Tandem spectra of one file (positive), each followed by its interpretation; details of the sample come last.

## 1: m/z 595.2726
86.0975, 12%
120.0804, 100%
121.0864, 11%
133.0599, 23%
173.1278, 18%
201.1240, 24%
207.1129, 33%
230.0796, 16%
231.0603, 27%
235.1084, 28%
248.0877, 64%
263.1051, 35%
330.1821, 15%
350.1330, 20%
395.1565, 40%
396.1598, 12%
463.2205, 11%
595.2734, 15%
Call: C26H39N6O10+; most likely C26H38N6O10 as [M+H]+. No structure assigned. Retention 200 s.
Annotated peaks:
  m/z 595.2734 C26H39N6O10+ precursor
  m/z 395.1565 C17H23N4O7+
  m/z 330.1821 C18H24N3O3+
  m/z 263.1051 C14H11N6+
  m/z 248.0877 C8H14N3O6+
  m/z 235.1084 C12H15N2O3+
  m/z 231.0603 C6H9N5O5+•
  m/z 207.1129 C11H15N2O2+
  m/z 201.1240 C9H17N2O3+
  m/z 173.1278 C8H17N2O2+
  m/z 120.0804 C8H10N+
  m/z 86.0975 C5H12N+

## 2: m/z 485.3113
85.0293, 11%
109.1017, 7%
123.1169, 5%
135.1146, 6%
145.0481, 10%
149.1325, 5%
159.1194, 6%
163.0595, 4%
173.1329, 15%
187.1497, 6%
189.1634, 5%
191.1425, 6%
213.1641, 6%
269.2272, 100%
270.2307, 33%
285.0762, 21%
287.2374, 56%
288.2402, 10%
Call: C26H45O8+; most likely C26H44O8 as [M+H]+. No structure assigned. Much of the strong signal is not assigned to this ion. Retention 310 s.

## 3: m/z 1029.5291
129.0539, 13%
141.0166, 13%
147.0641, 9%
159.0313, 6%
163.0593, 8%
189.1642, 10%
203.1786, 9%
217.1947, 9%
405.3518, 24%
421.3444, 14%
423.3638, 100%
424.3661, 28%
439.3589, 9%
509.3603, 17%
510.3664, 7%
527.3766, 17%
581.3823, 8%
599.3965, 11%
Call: [M+H]+ of C51H80O21; probably Pisumsaponin I, CC1OC(OC2C(OC3C(OC4CCC5(C)C(CCC6(C)C5CC=C5C7CC(C)(C)CC(OC(=O)CC(=O)O)C7(C)CCC56C)C4(C)CO)OC(C(=O)O)C(O)C3O)OC(CO)C(O)C2O)C(O)C(O)C1O or a near isomer. Class: Prenol lipids. A better scan would help confirm this. Retention 335 s.
Candidates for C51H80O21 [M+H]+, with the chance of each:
  0.07 Pisumsaponin I, CC1OC(OC2C(OC3C(OC4CCC5(C)C(CCC6(C)C5CC=C5C7CC(C)(C)CC(OC(=O)CC(=O)O)C7(C)CCC56C)C4(C)CO)OC(C(=O)O)C(O)C3O)OC(CO)C(O)C2O)C(O)C(O)C1O
  0.06 3-(4'O-Malonyl)Rha(1-2)Gal(1-2)GluA-Soyasaponenol B( NMR), CC1OC(OC2C(OC3C(OC4CCC5(C)C(CCC6(C)C5CC=C5C7CC(C)(C)CC(O)C7(C)CCC56C)C4(C)CO)OC(C(=O)O)C(O)C3O)OC(CO)C(O)C2O)C(O)C(O)C1OC(=O)CC(=O)O
  0.87 something else
Annotated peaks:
  m/z 599.3965 C36H55O7+
  m/z 581.3823 C36H53O6+
  m/z 439.3589 C30H47O2+
  m/z 423.3638 C30H47O+
  m/z 405.3518 C30H45+
  m/z 217.1947 C16H25+
  m/z 189.1642 C14H21+
  m/z 163.0593 C6H11O5+
  m/z 129.0539 C6H9O3+

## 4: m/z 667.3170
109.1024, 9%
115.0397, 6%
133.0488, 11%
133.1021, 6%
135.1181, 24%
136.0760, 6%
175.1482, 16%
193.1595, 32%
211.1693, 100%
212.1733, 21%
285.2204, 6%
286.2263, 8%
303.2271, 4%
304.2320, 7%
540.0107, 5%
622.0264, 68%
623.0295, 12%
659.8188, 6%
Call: C30H51O16+; most likely C30H50O16 as [M+H]+. No structure assigned. Class: Fatty Acyls. Retention 237 s.
Annotated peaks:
  m/z 211.1693 C13H23O2+
  m/z 193.1595 C13H21O+
  m/z 175.1482 C13H19+
  m/z 133.1021 C10H13+
  m/z 133.0488 C5H9O4+
  m/z 115.0397 C5H7O3+

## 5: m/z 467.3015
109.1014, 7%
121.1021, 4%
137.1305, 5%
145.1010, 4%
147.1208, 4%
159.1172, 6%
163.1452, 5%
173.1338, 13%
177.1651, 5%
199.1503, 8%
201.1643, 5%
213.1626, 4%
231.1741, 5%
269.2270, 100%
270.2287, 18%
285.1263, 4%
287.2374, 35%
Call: Ion formula probably C26H43O7+. Retention 270 s.
Annotated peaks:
  m/z 287.2374 C20H31O+
  m/z 269.2270 C20H29+
  m/z 231.1741 C16H23O+
  m/z 201.1643 C15H21+
  m/z 159.1172 C12H15+
  m/z 145.1010 C11H13+
  m/z 109.1014 C8H13+

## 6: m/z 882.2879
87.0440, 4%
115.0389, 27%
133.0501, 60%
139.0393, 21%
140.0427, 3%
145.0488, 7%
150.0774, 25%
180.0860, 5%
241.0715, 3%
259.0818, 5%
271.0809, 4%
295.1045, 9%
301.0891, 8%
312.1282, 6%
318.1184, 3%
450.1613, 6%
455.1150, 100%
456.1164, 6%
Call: [2M+NH4]+ of C18H24O12; a weak lead is Licoagroside B, Cc1occc(=O)c1OC1OC(COC(=O)CC(C)(O)CC(=O)O)C(O)C(O)C1O or something close to it. Another ion of the same compound would help confirm this. Retention 44 s.
Annotated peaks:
  m/z 455.1150 C30H17NO4+•
  m/z 450.1613 C18H28NO12+
  m/z 312.1282 C11H22NO9+
  m/z 271.0809 C12H15O7+
  m/z 259.0818 C11H15O7+
  m/z 180.0860 C6H14NO5+
  m/z 145.0488 C6H9O4+
  m/z 139.0393 C7H7O3+
  m/z 133.0501 C5H9O4+
  m/z 115.0389 C5H7O3+
  m/z 87.0440 C4H7O2+

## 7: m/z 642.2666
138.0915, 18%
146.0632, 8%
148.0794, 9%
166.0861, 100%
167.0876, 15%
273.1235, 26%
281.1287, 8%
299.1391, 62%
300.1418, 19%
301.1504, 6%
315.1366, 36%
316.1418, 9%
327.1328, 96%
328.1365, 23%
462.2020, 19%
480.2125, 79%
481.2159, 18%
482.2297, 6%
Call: Neutral losses: C6H10O5 to 480.2125, C6H12O6 to 462.2020. Fragments with one fitting formula: 138.0915 C8H12NO+. No formula scored well. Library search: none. Retention 232 s.

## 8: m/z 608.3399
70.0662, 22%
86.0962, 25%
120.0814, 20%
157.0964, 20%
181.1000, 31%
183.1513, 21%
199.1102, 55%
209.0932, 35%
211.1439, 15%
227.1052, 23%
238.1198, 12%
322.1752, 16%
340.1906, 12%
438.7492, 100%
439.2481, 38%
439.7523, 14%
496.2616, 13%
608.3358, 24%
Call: Fragments with one fitting formula: 120.0814 C8H10N+, 86.0962 C5H12N+. No formula scored well. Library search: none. Retention 245 s.

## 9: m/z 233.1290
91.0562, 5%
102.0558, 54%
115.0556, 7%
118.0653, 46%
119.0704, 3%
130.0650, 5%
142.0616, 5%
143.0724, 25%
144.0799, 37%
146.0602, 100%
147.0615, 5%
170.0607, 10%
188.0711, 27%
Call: Tentatively 2-(dimethylamino)-3-(1H-indol-3-yl)propanoic acid, CN(C)C(Cc1c[nH]c2ccccc12)C(=O)O (C13H16N2O2, [M+H]+). Class: Indoles and derivatives. Retention 77 s.
Candidates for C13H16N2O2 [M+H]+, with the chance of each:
  0.64 2-(dimethylamino)-3-(1H-indol-3-yl)propanoic acid, CN(C)C(Cc1c[nH]c2ccccc12)C(=O)O
  0.36 something else
Annotated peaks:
  m/z 188.0711 C11H10NO2+
  m/z 170.0607 C11H8NO+
  m/z 146.0602 C9H8NO+
  m/z 144.0799 C10H10N+
  m/z 143.0724 C10H9N+•
  m/z 130.0650 C9H8N+
  m/z 118.0653 C8H8N+
  m/z 102.0558 C4H8NO2+

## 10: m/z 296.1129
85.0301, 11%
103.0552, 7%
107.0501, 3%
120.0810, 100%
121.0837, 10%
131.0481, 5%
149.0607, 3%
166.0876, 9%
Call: C14H18NO6+; most likely C14H17NO6 as [M+H]+. No structure assigned. A better scan would help confirm this. Retention 197 s.
Annotated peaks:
  m/z 120.0810 C8H10N+
  m/z 103.0552 C8H7+

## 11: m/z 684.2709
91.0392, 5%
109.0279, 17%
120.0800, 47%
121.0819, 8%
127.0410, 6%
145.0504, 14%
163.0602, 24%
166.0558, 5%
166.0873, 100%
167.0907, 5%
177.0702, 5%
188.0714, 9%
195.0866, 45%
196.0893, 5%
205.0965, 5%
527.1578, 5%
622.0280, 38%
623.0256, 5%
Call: Fragments with one fitting formula: 163.0602 C6H11O5+, 91.0392 C3H7O3+. No formula scored well. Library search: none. Retention 34 s.

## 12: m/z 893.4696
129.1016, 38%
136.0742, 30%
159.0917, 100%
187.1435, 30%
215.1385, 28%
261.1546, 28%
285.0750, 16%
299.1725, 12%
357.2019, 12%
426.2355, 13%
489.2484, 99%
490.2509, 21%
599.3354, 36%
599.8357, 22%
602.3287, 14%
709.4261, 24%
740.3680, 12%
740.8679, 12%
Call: Fragments with one fitting formula: 159.0917 C10H11N2+. No formula scored well. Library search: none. Retention 289 s.

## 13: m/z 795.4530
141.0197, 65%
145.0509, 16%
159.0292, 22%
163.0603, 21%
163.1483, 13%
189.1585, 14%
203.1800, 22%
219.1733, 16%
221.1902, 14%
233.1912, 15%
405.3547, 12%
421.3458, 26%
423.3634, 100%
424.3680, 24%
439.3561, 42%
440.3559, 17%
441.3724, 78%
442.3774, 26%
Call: [M+H]+ of C42H66O14; probably CC1(C)CC(=O)C2(C)CCC3(C)C(=CCC4C5(C)CCC(OC6OC(C(=O)O)C(O)C(O)C6OC6OC(CO)C(O)C(O)C6O)C(C)(CO)C5CCC43C)C2C1 or a near isomer. Retention 345 s.
Annotated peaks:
  m/z 441.3724 C30H49O2+
  m/z 439.3561 C30H47O2+
  m/z 423.3634 C30H47O+
  m/z 421.3458 C30H45O+
  m/z 221.1902 C15H25O+
  m/z 203.1800 C15H23+
  m/z 163.1483 C12H19+
  m/z 163.0603 C6H11O5+
  m/z 159.0292 C6H7O5+

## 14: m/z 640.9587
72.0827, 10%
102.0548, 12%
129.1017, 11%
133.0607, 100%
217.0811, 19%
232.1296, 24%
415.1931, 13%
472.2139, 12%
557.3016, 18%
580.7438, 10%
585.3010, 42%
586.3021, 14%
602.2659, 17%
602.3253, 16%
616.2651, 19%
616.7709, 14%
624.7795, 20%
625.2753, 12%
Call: Fragments with one fitting formula: 102.0548 C4H8NO2+. No formula scored well. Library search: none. Retention 220 s.

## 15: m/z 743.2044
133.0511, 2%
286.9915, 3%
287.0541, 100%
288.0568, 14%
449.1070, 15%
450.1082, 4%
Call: Composition C32H39O20+; not identified further. Retention 191 s.

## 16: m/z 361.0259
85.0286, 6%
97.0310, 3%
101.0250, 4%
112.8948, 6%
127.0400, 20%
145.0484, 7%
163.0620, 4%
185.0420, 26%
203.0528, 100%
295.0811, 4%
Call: Reads as inorganic or metal-containing ion. A better scan would help confirm this. Retention 14 s.

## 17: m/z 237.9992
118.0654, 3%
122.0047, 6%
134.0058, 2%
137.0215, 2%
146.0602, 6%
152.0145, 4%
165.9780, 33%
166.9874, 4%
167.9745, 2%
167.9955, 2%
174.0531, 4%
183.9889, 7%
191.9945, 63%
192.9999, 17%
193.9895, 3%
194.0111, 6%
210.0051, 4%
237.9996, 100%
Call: Ion formula probably C10H8NO2S2+. Retention 33 s.
Annotated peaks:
  m/z 237.9996 C10H8NO2S2+ precursor
  m/z 210.0051 C9H8NOS2+
  m/z 191.9945 C9H6NS2+
  m/z 183.9889 C7H6NOS2+
  m/z 165.9780 C7H4NS2+
  m/z 146.0602 C9H8NO+
  m/z 118.0654 C8H8N+

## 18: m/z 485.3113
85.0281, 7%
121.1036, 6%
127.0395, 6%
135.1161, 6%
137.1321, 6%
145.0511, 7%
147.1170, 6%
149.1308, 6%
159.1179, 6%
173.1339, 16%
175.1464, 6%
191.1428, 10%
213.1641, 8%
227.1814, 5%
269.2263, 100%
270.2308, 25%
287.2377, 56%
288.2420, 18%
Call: Fragments with one fitting formula: 147.1170 C11H15+, 145.0511 C7H5N4+, 137.1321 C10H17+, 127.0395 C6H7O3+, 85.0281 C4H5O2+. No formula scored well. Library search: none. Retention 269 s.

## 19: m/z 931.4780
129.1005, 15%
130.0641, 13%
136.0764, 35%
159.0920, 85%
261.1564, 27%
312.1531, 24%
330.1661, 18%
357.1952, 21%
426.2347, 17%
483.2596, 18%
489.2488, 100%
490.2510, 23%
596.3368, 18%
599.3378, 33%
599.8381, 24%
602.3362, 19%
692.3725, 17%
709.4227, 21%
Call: Fragments with one fitting formula: 159.0920 C10H11N2+. No formula scored well. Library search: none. Retention 292 s.

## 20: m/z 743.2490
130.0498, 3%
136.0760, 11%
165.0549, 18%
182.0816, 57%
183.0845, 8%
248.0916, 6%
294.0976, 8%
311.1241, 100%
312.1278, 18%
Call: Fragments with one fitting formula: 136.0760 C8H10NO+. Ranked ion formulas (unconfirmed): C27H43N4O20+ (98% of fragment height). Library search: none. Retention 37 s.

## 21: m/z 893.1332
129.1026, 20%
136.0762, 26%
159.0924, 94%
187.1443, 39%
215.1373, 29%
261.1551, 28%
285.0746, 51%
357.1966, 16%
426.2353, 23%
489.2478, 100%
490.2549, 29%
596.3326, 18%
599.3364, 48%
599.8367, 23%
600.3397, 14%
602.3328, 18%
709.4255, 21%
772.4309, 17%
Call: Fragments with one fitting formula: 136.0762 C8H10NO+, 129.1026 C6H13N2O+. No formula scored well. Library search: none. Retention 287 s.

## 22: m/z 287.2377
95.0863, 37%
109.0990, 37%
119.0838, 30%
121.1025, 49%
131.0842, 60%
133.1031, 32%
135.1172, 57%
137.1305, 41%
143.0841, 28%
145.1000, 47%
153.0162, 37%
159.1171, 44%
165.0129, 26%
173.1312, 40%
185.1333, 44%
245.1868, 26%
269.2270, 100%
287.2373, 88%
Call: Composition C20H31O+; not identified further. Retention 297 s.

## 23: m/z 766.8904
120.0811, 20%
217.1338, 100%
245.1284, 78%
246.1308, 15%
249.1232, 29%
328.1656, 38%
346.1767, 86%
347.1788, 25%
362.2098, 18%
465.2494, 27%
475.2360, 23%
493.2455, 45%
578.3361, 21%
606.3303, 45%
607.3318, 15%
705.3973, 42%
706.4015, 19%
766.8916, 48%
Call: Fragments with one fitting formula: 120.0811 C8H10N+. No formula scored well. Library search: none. Retention 256 s.

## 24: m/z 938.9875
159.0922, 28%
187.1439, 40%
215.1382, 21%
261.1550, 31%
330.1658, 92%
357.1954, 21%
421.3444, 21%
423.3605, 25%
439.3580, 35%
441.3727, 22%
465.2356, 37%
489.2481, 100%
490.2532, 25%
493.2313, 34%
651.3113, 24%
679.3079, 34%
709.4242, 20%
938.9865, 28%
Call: Fragments with one fitting formula: 159.0922 C10H11N2+. No formula scored well. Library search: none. Retention 286 s.

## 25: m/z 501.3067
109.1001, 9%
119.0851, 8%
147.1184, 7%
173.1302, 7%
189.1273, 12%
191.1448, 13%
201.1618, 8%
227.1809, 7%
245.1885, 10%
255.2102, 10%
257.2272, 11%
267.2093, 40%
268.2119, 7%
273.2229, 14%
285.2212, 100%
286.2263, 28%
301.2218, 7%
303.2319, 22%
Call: C26H45O9+; most likely C26H44O9 as [M+H]+. No structure assigned. Retention 260 s.

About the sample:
Source given for the study: food metagenome
Instrument: maXis
Study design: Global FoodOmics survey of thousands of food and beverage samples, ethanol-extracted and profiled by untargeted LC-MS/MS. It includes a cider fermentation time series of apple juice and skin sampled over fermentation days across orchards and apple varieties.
Material: food
Method: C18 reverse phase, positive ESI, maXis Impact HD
Extract: ethanol-water
Title: GFOP - Food - Plate1-26;28
MassIVE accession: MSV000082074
